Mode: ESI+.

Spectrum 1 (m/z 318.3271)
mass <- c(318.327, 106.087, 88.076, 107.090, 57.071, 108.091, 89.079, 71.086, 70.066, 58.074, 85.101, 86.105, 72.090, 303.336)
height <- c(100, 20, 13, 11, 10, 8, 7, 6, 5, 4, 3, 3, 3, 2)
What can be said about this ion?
By mass alone: 106.087 C4H12NO2+, 88.076 C4H10NO+, 85.101 C6H13+. No confident formula. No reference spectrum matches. Elutes at 328 s.

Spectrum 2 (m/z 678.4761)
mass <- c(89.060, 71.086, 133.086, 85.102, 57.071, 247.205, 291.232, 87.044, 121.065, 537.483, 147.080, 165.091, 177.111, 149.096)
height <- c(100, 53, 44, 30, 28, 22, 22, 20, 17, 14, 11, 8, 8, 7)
label <- c("C4H9O2+", "C5H11+", "C6H13O3+", "C6H13+", "C4H9+", "C17H27O+", "C19H31O2+", "C4H7O2+", "C8H9O+", NA, "C10H11O+", "C10H13O2+", NA, "C10H13O+")
What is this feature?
[M+NH4]+ of C35H64O11; a weak lead is CC(C)CCCCCCc1ccc(OCCOCCOCCOCCOCCOCCOCCOCCOCCOCCO)cc1 or something close to it. Elutes at 349 s.
Ranked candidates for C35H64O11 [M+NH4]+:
- CCCCCCCCCc1ccc(OCCOCCOCCOCCOCCOCCOCCOCCOCCOCCO)cc1 (0.29)
- CCCCCCC(C)(C)c1ccc(OCCOCCOCCOCCOCCOCCOCCOCCOCCOCCO)cc1 (0.14)
- CC(C)C(C)CC(C)(C)c1ccc(OCCOCCOCCOCCOCCOCCOCCOCCOCCOCCO)cc1 (0.06)
- CC(C)CCCCCCc1ccc(OCCOCCOCCOCCOCCOCCOCCOCCOCCOCCO)cc1 (0.03)
- something else (0.48)

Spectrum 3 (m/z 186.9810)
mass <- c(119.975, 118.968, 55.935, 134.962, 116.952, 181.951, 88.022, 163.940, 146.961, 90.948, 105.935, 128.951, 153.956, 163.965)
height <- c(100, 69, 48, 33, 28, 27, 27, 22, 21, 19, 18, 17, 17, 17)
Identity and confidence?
Likely inorganic or metal-containing ion. Elutes at 496 s.

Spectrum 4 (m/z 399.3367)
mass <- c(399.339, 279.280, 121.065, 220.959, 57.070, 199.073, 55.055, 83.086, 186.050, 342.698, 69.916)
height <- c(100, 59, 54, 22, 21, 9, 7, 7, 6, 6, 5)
label <- c("C26H43N2O+ (precursor)", "C18H35N2+ (C8H8O lost)", "C8H9O+", NA, "C4H9+", NA, "C4H7+", "C6H11+", NA, NA, NA)
What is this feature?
Tentative composition C26H43N2O+. Elutes at 344 s.
Ranked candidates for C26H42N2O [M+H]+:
- CCCCCC1CCCC23CCCNC2(CCCC)OCC(c2ccccc2)N13 (0.20)
- something else (0.80)

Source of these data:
Source: Escherichia coli
Mass spectrometer: Q Exactive HF
Preparation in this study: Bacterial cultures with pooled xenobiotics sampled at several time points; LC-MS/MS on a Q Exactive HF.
Method: Q Exactive HF
Time: time point 7
Title: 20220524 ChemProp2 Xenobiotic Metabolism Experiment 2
